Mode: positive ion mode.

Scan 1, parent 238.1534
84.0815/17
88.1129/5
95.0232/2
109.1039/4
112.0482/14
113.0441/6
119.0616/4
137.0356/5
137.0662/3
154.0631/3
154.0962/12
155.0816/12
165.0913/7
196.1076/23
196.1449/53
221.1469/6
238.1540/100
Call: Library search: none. No formula scored well. Neutral losses: C3H6 to 196.1076. Fragments with one fitting formula: 155.0816 C7H11N2O2+, 88.1129 C5H14N+, 84.0815 C5H10N+. Possible markers: 84.0815 (lysine or pipecolate immonium). Retention 0.8 min.

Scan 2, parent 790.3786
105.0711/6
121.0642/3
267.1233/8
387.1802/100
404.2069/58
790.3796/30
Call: Likely formula C22H26O6 ([2M+NH4]+, ion C44H56NO12+). Another ion of the same compound would help confirm this. Estimated probability 0.88. Retention 0.6 min.
Fragment ions: m/z 267.1233 C14H19O5+ | m/z 387.1802 C22H27O6+ | m/z 404.2069 C22H30NO6+ | m/z 790.3796 C44H56NO12+ precursor

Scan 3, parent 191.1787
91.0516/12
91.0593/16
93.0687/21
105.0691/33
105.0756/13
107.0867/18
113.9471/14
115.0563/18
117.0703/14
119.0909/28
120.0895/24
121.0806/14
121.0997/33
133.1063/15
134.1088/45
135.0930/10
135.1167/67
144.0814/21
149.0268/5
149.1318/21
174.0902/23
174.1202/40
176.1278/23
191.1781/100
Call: Tentative composition C14H23+. A better scan would help confirm this. Retention 0.8 min.

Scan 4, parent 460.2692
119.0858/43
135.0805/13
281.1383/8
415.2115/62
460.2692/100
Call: Tentative composition C26H38NO6+. Estimated probability 0.59. Retention 0.6 min.
Fragment ions: m/z 119.0858 C9H11+ | m/z 135.0805 C9H11O+ | m/z 281.1383 C15H21O5+ | m/z 415.2115 C24H31O6+ (loss of C2H7N) | m/z 460.2692 C26H38NO6+ precursor

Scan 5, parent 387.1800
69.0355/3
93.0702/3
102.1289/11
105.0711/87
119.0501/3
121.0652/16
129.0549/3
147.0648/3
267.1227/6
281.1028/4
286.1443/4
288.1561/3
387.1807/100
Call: Ion formula C22H27O6+; adduct and structure open. A better scan would help confirm this. Retention 0.6 min.

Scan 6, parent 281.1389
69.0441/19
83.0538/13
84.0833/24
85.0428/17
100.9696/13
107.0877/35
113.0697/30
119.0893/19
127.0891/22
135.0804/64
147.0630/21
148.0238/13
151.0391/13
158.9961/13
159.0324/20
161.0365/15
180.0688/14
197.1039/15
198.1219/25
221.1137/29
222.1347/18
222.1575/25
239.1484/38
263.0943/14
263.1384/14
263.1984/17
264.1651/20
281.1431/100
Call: Ion formula C15H21O5+; adduct and structure open. A better scan would help confirm this. Retention 0.7 min.

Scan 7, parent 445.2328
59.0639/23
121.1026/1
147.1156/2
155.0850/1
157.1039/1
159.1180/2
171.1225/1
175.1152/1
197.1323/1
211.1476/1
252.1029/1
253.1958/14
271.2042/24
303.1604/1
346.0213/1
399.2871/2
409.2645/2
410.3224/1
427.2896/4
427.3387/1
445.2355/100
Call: Ion formula C24H33N2O6+; adduct and structure open. Another ion of the same compound would help confirm this. Retention 0.6 min.

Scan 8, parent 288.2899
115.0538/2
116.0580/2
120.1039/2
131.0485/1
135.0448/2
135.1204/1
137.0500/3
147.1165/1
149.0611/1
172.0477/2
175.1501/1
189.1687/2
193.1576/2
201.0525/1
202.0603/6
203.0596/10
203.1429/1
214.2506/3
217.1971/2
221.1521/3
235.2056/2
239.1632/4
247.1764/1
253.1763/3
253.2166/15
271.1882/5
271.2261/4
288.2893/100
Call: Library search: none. No formula scored well. Retention 0.6 min.

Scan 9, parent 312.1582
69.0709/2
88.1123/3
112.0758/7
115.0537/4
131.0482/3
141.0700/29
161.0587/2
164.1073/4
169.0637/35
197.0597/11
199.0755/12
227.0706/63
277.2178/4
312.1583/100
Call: [M+H]+ of C19H21NO3, probably Piperettine, O=C(C=CC=CC=Cc1ccc2c(c1)OCO2)N1CCCCC1. Estimated probability 0.71. Retention 0.7 min.
Possible structures for C19H21NO3 [M+H]+ (probability): Piperettine, O=C(C=CC=CC=Cc1ccc2c(c1)OCO2)N1CCCCC1 71% | none of these 29%
Fragment ions: m/z 88.1123 C5H14N+ | m/z 112.0758 C6H10NO+ (*C(=O)N1CCCCC1) | m/z 115.0537 C9H7+ | m/z 141.0700 C11H9+ | m/z 164.1073 C10H14NO+ (*C=CC=CC(=O)N1CCCCC1) | m/z 197.0597 C13H9O2+ | m/z 199.0755 C13H11O2+ (*C=CC=CC=Cc1ccc2c(c1)OCO2) | m/z 227.0706 C14H11O3+ (*C(=O)C=CC=CC=Cc1ccc2c(c1)OCO2) | m/z 312.1583 C19H22NO3+ precursor

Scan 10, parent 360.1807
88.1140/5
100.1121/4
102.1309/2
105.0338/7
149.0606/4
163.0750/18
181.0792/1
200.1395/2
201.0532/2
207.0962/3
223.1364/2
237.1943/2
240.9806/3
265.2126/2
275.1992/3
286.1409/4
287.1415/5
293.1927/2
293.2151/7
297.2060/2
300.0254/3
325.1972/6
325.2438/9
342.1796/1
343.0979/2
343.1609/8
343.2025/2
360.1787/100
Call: Tentative composition C20H26NO5+. Retention 0.6 min.

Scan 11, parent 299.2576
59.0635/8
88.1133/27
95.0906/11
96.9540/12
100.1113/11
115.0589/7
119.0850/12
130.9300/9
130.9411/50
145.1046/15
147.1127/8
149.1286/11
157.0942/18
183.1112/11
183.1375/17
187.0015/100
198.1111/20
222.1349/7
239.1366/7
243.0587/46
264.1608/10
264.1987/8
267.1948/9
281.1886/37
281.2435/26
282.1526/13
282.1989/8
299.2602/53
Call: Tentative composition C18H35O3+. Retention 0.8 min.

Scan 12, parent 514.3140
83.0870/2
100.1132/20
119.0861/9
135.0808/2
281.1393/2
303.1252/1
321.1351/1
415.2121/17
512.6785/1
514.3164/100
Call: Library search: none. No formula scored well. Fragments with one fitting formula: 135.0808 C9H11O+, 119.0861 C9H11+. Retention 0.5 min.

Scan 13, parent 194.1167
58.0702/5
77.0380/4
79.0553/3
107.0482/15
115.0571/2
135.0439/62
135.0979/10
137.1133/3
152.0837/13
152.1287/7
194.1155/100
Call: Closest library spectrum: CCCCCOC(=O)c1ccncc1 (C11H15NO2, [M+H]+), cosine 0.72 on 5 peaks; too weak to name it. Formula candidates: C11H16NO2+ 0.24. Neutral losses: C3H9N to 135.0439. Fragments with one fitting formula: 77.0380 C6H5+. Retention 0.8 min.

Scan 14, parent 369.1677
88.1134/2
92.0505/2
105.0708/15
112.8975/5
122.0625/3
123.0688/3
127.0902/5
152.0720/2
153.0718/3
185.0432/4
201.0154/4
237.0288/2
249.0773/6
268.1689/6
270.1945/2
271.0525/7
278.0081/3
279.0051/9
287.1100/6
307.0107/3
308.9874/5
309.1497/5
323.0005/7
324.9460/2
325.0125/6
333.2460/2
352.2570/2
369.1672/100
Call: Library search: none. No formula scored well. Fragments with one fitting formula: 105.0708 C8H9+. Retention 0.5 min.

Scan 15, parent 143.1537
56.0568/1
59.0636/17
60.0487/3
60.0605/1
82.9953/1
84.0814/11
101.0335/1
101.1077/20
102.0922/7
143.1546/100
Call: Likely formula C8H18N2 ([M+H]+, ion C8H19N2+). Likely class: Organonitrogen compounds. Estimated probability 0.87. Retention 0.8 min.
Possible structures for C8H18N2 [M+H]+ (probability): N,N'-di(propan-2-yl)ethene-1,2-diamine, CC(C)NC=CNC(C)C 6% | N,N'-di(propan-2-yl)ethanimidamide, CC(=NC(C)C)NC(C)C 6% | none of these 88%
Fragment ions: m/z 84.0814 C5H10N+ (loss of C3H9N) | m/z 101.1077 C5H13N2+ (loss of C3H6) | m/z 143.1546 C8H19N2+ precursor

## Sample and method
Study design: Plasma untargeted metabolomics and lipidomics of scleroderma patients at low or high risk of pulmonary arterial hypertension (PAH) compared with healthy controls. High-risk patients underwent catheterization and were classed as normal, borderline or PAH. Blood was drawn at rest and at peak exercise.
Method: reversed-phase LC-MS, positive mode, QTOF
Run type: pooled QC
Dataset: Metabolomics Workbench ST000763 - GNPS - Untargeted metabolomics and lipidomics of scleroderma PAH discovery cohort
